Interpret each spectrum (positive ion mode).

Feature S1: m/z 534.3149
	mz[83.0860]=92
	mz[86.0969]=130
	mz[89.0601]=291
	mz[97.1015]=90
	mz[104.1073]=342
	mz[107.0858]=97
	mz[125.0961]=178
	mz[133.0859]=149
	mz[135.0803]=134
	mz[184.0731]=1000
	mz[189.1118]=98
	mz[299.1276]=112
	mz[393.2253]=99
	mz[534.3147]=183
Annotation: Small ions: 135.0803 C9H11O+, 125.0961 C8H13O+, 107.0858 C8H11+, 104.1073 C5H14NO+, 97.1015 C7H13+, 89.0601 C4H9O2+, 86.0969 C5H12N+, 83.0860 C6H11+. RT 269 s.

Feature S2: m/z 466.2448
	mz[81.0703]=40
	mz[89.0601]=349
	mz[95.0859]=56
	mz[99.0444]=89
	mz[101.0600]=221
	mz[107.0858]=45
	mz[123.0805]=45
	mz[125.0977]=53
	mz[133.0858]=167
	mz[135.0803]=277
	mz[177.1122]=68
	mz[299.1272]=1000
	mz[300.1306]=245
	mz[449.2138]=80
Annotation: Small ions: 135.0803 C9H11O+, 101.0600 C5H9O2+, 99.0444 C5H7O2+, 95.0859 C7H11+, 89.0601 C4H9O2+. RT 259 s.

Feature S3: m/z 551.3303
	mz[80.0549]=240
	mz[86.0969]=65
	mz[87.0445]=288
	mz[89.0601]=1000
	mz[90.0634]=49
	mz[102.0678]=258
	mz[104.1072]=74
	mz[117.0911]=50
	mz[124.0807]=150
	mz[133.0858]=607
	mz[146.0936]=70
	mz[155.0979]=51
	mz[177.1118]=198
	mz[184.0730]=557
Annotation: Small ions: 117.0911 C6H13O2+, 104.1072 C5H14NO+, 89.0601 C4H9O2+, 87.0445 C4H7O2+, 86.0969 C5H12N+. RT 232 s.

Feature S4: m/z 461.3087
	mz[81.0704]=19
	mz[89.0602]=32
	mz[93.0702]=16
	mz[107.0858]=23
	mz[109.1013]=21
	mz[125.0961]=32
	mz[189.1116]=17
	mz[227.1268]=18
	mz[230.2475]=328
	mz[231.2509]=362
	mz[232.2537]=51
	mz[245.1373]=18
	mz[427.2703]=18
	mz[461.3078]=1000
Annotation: Small ions: 125.0961 C8H13O+, 109.1013 C8H13+, 107.0858 C8H11+, 89.0602 C4H9O2+, 81.0704 C6H9+. RT 290 s.

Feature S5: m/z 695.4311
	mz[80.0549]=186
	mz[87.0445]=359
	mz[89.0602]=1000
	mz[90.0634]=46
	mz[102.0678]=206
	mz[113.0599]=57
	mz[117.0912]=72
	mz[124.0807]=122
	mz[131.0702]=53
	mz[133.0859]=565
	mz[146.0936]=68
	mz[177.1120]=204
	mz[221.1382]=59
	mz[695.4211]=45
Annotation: Small ions: 131.0702 C6H11O3+, 117.0912 C6H13O2+, 113.0599 C6H9O2+, 89.0602 C4H9O2+, 87.0445 C4H7O2+. RT 239 s.

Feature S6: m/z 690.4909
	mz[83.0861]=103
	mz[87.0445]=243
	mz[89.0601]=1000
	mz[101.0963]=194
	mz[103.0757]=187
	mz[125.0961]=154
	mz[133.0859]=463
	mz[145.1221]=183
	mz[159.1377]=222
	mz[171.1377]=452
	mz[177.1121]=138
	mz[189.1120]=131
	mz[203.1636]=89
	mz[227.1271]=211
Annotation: Small ions: 125.0961 C8H13O+, 103.0757 C5H11O2+, 101.0963 C6H13O+, 89.0601 C4H9O2+, 87.0445 C4H7O2+, 83.0861 C6H11+. Formula candidates: C40H68NO8+ (score 0.26, explains 100%). RT 278 s.

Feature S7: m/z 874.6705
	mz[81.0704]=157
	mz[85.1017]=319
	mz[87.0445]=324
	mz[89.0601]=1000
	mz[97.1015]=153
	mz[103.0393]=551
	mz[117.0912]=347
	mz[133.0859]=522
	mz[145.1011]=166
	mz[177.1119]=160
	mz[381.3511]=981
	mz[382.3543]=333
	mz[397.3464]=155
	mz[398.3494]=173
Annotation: Small ions: 145.1011 C11H13+, 117.0912 C6H13O2+, 103.0393 C4H7O3+, 97.1015 C7H13+, 89.0601 C4H9O2+, 87.0445 C4H7O2+, 85.1017 C6H13+, 81.0704 C6H9+. RT 370 s.

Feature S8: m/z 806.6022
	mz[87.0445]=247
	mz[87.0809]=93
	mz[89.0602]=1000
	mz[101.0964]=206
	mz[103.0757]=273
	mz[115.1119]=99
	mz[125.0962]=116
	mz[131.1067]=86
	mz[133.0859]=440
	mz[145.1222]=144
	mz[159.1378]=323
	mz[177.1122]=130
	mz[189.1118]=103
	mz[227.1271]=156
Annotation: Small ions: 145.1222 C8H17O2+, 131.1067 C7H15O2+, 125.0962 C8H13O+, 115.1119 C7H15O+, 103.0757 C5H11O2+, 101.0964 C6H13O+, 89.0602 C4H9O2+, 87.0809 C5H11O+, 87.0445 C4H7O2+. RT 301 s.

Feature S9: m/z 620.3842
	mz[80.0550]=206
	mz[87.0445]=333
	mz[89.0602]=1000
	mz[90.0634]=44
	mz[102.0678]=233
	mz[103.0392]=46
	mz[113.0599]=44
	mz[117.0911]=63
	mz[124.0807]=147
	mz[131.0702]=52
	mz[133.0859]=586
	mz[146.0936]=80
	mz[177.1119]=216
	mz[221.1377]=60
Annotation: Ion formula probably C27H58NO14+. Confidence 0.56. RT 236 s.
Chance of each structure for C27H54O14 [M+NH4]+: CCOC(=O)CCOCCOCCOCCOCCOCCOCCOCCOCCOCCOCCOCCO 0.39 | none of these 0.61
Fragment ions: 87.0445: C4H7O2+ | 89.0602: C4H9O2+ | 103.0392: C4H7O3+ | 113.0599: C6H9O2+ | 117.0911: C6H13O2+ | 131.0702: C6H11O3+ | 177.1119: C8H17O4+ | 221.1377: C10H21O5+

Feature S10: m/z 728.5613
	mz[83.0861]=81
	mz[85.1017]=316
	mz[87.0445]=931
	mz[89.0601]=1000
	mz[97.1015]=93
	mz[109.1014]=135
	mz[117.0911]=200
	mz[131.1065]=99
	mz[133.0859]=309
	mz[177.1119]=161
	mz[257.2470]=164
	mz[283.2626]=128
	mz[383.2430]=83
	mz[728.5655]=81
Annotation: Ion formula probably C38H79O12+. What was isolated is the M+1 isotope of that ion. Confidence 0.67. RT 359 s.

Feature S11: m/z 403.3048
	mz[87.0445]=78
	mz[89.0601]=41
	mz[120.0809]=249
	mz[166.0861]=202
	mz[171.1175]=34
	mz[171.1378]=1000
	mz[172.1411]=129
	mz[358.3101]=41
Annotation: Small ions: 120.0809 C8H10N+, 87.0445 C4H7O2+. Formula candidates: C22H43O6+ (score 0.49, explains 62%). RT 346 s.

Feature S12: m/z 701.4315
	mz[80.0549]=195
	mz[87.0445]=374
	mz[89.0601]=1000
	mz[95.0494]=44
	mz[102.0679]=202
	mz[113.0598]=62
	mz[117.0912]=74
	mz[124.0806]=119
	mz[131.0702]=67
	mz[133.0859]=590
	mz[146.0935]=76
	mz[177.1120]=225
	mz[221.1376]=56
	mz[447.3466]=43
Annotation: Small ions: 131.0702 C6H11O3+, 117.0912 C6H13O2+, 113.0598 C6H9O2+, 89.0601 C4H9O2+, 87.0445 C4H7O2+. RT 249 s.

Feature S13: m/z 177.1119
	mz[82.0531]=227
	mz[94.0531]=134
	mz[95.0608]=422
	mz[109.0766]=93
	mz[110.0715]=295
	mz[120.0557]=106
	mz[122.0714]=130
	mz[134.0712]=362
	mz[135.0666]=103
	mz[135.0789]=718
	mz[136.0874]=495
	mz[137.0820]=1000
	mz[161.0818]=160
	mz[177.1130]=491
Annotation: Small ions: 137.0820 C6H9N4+, 135.0666 C6H7N4+, 134.0712 C7H8N3+, 122.0714 C6H8N3+, 120.0557 C6H6N3+, 110.0715 C5H8N3+, 109.0766 C6H9N2+, 95.0608 C5H7N2+. RT 413 s.

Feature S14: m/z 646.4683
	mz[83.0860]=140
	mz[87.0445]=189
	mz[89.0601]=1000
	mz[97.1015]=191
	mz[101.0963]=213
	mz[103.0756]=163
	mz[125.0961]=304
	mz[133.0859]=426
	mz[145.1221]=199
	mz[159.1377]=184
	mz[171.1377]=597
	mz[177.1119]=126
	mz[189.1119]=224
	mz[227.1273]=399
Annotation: Small ions: 125.0961 C8H13O+, 103.0756 C5H11O2+, 101.0963 C6H13O+, 97.1015 C7H13+, 89.0601 C4H9O2+, 87.0445 C4H7O2+, 83.0860 C6H11+. RT 277 s.

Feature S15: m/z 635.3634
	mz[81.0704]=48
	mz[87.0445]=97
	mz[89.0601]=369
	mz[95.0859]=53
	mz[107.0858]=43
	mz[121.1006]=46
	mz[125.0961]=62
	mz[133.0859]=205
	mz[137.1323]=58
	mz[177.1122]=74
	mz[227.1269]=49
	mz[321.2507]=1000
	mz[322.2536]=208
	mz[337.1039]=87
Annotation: Small ions: 137.1323 C10H17+, 125.0961 C8H13O+, 95.0859 C7H11+, 89.0601 C4H9O2+, 87.0445 C4H7O2+. RT 305 s.

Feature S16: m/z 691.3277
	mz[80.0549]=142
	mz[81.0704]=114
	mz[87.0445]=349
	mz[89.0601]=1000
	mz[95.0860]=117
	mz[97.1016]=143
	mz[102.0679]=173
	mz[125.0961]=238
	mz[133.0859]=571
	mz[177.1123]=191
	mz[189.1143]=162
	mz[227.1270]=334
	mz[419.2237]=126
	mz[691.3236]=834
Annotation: Small ions: 125.0961 C8H13O+, 97.1016 C7H13+, 95.0860 C7H11+, 89.0601 C4H9O2+, 87.0445 C4H7O2+, 81.0704 C6H9+. Formula candidates: C31H51N2O15+ (score 0.14, explains 92%). RT 265 s.

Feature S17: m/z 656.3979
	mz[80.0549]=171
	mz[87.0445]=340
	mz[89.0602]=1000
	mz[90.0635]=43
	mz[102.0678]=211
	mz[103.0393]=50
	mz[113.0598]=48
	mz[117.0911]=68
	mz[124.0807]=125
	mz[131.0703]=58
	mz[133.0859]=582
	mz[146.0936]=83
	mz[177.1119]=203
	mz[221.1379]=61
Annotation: Small ions: 131.0703 C6H11O3+, 117.0911 C6H13O2+, 89.0602 C4H9O2+, 87.0445 C4H7O2+. RT 237 s.

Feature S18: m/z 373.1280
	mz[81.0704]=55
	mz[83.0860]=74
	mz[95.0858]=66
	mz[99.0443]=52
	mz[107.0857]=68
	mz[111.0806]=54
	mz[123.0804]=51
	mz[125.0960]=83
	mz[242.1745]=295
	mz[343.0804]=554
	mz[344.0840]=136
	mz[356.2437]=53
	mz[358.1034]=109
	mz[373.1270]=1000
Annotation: Ion formula probably C20H21O7+. Confidence 0.68. RT 233 s.
Chance of each structure for C20H20O7 [M+H]+: Tangeritin, COc1ccc(-c2cc(=O)c3c(OC)c(OC)c(OC)c(OC)c3o2)cc1 0.10 | Auranetin, COc1ccc(-c2oc3c(OC)c(OC)c(OC)cc3c(=O)c2OC)cc1 0.04 | none of these 0.86
Fragment ions: 81.0704: C6H9+ | 83.0860: C6H11+ | 95.0858: C7H11+ | 99.0443: C5H7O2+ | 107.0857: C8H11+ | 111.0806: C7H11O+ | 123.0804: C8H11O+ | 125.0960: C8H13O+ | 343.0804: C18H15O7+ (loss of C2H6) | 358.1034: C19H18O7+• | 373.1270: precursor

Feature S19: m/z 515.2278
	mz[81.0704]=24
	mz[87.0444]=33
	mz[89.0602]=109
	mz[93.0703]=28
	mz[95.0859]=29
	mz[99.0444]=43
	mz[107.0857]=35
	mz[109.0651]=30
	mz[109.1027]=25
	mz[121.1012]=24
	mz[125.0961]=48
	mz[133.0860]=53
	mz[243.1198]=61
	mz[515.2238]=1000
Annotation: Small ions: 125.0961 C8H13O+, 121.1012 C9H13+, 109.0651 C7H9O+, 107.0857 C8H11+, 99.0444 C5H7O2+, 95.0859 C7H11+, 93.0703 C7H9+, 89.0602 C4H9O2+, 87.0444 C4H7O2+, 81.0704 C6H9+. RT 260 s.

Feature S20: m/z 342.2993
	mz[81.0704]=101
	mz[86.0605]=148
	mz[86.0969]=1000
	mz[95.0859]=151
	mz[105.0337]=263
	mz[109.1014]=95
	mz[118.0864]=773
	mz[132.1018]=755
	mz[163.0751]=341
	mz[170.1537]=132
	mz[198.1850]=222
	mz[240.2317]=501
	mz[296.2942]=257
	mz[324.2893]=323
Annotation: Likely Leu-C14:0, CCCCCCCCCCCCCC(=O)NC(CC(C)C)C(=O)O or a close isomer (C20H39NO3, [M+H]+). Likely class: Carboxylic acids and derivatives. Confidence 0.82. RT 339 s.
Fragment ions: 81.0704: C6H9+ | 86.0605: C4H8NO+ | 86.0969: C5H12N+ | 95.0859: C7H11+ | 105.0337: C7H5O+ | 109.1014: C8H13+ | 118.0864: C5H12NO2+ | 132.1018: C6H14NO2+ | 170.1537: C10H20NO+ (loss of C10H20O2) | 198.1850: C12H24NO+ (loss of C8H16O2) | 240.2317: C15H30NO+ (loss of C5H10O2) | 296.2942: C19H38NO+ (loss of CH2O2) | 324.2893: C20H38NO2+ (loss of H2O)

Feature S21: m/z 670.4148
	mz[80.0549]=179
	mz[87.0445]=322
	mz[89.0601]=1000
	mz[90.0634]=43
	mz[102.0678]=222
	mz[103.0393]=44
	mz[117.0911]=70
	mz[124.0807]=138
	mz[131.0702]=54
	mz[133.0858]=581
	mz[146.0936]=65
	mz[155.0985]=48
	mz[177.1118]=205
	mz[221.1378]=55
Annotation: Small ions: 131.0702 C6H11O3+, 117.0911 C6H13O2+, 89.0601 C4H9O2+, 87.0445 C4H7O2+. RT 233 s.

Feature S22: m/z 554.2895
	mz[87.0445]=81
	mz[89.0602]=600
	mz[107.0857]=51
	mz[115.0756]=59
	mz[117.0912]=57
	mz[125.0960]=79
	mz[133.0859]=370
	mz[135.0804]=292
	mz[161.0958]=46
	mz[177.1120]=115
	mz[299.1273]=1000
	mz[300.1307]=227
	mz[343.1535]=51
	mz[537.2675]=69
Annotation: Small ions: 135.0804 C9H11O+, 125.0960 C8H13O+, 117.0912 C6H13O2+, 115.0756 C6H11O2+, 107.0857 C8H11+, 89.0602 C4H9O2+, 87.0445 C4H7O2+. RT 261 s.

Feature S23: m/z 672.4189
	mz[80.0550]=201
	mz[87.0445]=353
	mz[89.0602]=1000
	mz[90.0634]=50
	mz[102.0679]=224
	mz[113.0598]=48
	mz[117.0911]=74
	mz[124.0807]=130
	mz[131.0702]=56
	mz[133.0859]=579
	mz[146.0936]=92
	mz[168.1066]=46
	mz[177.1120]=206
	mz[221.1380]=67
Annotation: Small ions: 131.0702 C6H11O3+, 117.0911 C6H13O2+, 89.0602 C4H9O2+, 87.0445 C4H7O2+. RT 244 s.

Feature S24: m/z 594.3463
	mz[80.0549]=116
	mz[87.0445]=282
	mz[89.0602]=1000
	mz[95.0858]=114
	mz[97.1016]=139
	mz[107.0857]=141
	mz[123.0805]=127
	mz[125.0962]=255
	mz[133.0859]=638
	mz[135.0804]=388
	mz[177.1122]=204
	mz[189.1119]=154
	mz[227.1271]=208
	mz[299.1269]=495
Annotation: Small ions: 135.0804 C9H11O+, 125.0962 C8H13O+, 123.0805 C8H11O+, 107.0857 C8H11+, 97.1016 C7H13+, 95.0858 C7H11+, 89.0602 C4H9O2+, 87.0445 C4H7O2+. Formula candidates: C28H52NO12+ (score 0.34, explains 96%). RT 268 s.

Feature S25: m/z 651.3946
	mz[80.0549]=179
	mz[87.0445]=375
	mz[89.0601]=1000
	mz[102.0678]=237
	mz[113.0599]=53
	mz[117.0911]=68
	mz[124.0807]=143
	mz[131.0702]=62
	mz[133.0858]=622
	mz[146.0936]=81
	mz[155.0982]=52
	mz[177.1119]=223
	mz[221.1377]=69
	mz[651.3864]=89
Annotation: Small ions: 131.0702 C6H11O3+, 117.0911 C6H13O2+, 113.0599 C6H9O2+, 89.0601 C4H9O2+, 87.0445 C4H7O2+. RT 241 s.

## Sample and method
Listed for the study as a whole: Homo sapiens, environmental samples
Mass spectrometer: Orbitrap (Q-Exactive)
Preparation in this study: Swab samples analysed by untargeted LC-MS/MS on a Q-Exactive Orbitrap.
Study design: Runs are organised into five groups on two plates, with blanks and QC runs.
Material: swab
